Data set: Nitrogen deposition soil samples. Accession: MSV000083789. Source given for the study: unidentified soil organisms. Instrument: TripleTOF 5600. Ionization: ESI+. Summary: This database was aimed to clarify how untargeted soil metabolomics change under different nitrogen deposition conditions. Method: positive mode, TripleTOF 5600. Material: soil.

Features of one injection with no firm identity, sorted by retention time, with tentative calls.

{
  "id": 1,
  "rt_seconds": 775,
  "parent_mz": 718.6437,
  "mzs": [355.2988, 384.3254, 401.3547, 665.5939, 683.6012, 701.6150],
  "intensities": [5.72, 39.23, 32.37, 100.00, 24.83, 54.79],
  "label": ["", "", "C26H45N2O+", "C44H77N2O2+ (loss of 2 H2O + NH3)", "", "C44H81N2O4+ (loss of NH3)"]
}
Ion C44H84N3O4+, likely [M+NH4]+ of C44H80N2O4; structure open. Confidence 0.72.
Structure candidates for C44H80N2O4 [M+NH4]+, most likely first: CCCCCCC(O)CCCCCCCCCCC(=O)NCc1cccc(CNC(=O)CCCCCCCCCCC(O)CCCCCC)c1, p=30%; CCCCCCC(O)CCCCCCCCCCC(=O)NCc1ccc(CNC(=O)CCCCCCCCCCC(O)CCCCCC)cc1, p=8%; something else, p=62%

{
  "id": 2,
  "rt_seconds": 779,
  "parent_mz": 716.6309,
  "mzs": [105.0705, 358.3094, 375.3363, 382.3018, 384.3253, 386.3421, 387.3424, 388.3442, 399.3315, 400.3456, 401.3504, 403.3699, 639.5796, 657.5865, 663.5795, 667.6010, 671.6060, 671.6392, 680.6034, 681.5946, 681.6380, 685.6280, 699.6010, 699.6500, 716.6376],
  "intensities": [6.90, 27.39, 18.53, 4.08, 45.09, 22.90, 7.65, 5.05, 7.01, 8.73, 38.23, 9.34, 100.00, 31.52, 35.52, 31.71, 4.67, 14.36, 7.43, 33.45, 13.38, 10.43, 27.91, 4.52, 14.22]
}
Ranked ion formulas (unconfirmed): C44H82N3O4+ (96% of fragment height). Losses from the precursor: NH3 to 699.6010, H2O + NH3 to 681.5946. Fragments with one fitting formula: 105.0705 C8H9+.

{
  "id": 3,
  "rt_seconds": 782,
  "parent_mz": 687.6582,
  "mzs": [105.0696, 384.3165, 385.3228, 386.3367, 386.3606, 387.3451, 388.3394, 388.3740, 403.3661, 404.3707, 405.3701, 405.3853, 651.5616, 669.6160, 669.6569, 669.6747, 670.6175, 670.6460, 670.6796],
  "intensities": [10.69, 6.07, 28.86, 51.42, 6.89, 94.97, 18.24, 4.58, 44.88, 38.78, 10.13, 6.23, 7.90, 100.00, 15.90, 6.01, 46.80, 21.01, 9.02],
  "label": ["C8H9+", "", "", "", "C23H48NO3+", "C23H47O4+", "C22H46NO4+", "", "", "C23H50NO4+", "", "", "", "", "C41H85N2O4+ (loss of H2O)", "", "", "", ""]
}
Best ion formula, uncertain: C41H87N2O5+. This ion alone may not settle the call. Confidence 0.76.

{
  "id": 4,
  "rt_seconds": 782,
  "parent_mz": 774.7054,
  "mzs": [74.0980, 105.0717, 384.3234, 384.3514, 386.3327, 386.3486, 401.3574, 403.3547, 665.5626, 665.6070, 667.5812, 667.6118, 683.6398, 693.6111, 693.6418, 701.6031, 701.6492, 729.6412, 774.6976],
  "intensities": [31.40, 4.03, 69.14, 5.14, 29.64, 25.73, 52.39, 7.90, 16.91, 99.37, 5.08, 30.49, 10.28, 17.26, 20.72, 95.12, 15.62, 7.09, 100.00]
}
Losses from the precursor: C3H9NO2 to 683.6398. Fragments with one fitting formula: 74.0980 C4H12N+.

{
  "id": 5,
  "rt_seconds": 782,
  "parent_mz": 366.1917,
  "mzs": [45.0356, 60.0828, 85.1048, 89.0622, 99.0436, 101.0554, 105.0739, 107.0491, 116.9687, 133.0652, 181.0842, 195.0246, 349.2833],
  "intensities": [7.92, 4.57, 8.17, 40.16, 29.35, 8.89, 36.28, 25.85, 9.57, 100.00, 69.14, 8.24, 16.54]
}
Best ion formula, uncertain: C19H28NO6+. This ion alone may not settle the call.

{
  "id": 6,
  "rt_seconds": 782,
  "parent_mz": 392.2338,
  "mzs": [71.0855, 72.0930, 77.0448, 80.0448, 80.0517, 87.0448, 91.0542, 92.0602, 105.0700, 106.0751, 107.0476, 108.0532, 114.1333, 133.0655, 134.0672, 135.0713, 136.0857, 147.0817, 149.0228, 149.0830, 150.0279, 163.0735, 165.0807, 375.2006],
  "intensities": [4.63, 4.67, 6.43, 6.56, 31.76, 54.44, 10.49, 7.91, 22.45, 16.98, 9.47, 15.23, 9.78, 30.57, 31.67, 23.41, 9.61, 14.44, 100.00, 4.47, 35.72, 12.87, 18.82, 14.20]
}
Fragments with one fitting formula: 105.0700 C8H9+, 87.0448 C4H7O2+.

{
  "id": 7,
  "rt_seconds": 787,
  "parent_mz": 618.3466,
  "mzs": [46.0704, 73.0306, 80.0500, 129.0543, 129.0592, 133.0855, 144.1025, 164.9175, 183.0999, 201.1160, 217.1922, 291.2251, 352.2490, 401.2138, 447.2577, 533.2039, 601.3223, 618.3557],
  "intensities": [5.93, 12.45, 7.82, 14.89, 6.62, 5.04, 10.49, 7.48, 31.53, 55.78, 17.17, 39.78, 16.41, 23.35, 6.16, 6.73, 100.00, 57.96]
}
Losses from the precursor: NH3 to 601.3223. Fragments with one fitting formula: 80.0500 C5H6N+.

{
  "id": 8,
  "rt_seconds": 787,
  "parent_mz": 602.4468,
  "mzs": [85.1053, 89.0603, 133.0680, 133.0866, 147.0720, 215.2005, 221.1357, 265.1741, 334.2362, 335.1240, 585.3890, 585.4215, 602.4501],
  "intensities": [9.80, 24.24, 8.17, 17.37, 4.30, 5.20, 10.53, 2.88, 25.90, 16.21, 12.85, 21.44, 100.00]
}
Losses from the precursor: NH3 to 585.4215. Fragments with one fitting formula: 89.0603 C4H9O2+. Commonly read as 89.0603 (polyethylene glycol unit), though other structures fit.

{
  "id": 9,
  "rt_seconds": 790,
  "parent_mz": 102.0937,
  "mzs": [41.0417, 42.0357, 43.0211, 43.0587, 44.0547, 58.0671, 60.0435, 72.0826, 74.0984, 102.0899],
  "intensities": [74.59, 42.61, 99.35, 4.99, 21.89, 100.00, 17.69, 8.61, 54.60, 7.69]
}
Losses from the precursor: CO to 74.0984, C3H9N to 43.0211.

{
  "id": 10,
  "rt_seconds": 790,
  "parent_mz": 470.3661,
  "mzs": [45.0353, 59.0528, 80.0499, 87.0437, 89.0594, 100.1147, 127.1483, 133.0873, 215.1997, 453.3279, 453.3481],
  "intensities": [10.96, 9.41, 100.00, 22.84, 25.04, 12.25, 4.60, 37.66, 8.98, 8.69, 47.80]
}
Fragments with one fitting formula: 89.0594 C4H9O2+, 87.0437 C4H7O2+, 80.0499 C5H6N+. Commonly read as 89.0594 (polyethylene glycol unit), though other structures fit.

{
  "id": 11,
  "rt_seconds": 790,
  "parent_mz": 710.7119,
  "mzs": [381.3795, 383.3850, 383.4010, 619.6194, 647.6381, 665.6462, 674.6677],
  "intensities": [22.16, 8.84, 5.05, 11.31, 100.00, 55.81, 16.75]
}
Ranked ion formulas (unconfirmed): C49H92NO+ (58% of fragment height).

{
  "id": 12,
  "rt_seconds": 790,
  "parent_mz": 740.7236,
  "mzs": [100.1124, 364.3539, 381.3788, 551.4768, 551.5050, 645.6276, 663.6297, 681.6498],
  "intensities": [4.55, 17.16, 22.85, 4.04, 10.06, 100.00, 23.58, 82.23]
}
Ranked ion formulas (unconfirmed): C50H94NO2+ (53% of fragment height). The first would be C50H90O2 as [M+NH4]+. If C50H94NO2+: peaks explained: 681.6498 C47H85O2+, 645.6276 C47H81+. Losses from the precursor: C3H9N to 681.6498.

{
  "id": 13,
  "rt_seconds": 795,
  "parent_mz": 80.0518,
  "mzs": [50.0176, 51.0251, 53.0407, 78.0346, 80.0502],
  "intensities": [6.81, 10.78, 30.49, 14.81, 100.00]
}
The ion is C5H6N+.

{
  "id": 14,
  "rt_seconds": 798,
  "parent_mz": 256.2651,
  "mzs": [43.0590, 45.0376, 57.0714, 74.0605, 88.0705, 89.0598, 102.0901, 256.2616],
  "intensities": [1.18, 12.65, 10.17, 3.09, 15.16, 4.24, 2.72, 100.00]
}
Fragments with one fitting formula: 74.0605 C3H8NO+, 57.0714 C4H9+.

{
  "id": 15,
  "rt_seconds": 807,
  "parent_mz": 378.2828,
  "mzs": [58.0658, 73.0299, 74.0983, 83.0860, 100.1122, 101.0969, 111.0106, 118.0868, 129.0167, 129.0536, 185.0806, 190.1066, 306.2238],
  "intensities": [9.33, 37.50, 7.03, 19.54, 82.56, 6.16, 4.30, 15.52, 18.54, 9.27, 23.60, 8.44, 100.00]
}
Fragments with one fitting formula: 118.0868 C5H12NO2+, 100.1122 C6H14N+, 83.0860 C6H11+, 73.0299 C3H5O2+, 58.0658 C3H8N+.

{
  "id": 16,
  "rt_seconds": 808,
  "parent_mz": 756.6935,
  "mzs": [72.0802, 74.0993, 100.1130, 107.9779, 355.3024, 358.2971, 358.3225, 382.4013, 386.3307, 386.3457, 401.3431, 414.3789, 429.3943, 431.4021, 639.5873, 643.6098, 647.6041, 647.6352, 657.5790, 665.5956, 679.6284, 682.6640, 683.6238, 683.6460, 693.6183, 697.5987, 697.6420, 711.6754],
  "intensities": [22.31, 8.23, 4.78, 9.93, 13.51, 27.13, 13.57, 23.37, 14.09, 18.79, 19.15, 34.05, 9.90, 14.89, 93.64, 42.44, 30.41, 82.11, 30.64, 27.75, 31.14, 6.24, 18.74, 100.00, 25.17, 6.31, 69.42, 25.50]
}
Losses from the precursor: CH3NO to 711.6754. Fragments with one fitting formula: 72.0802 C4H10N+.
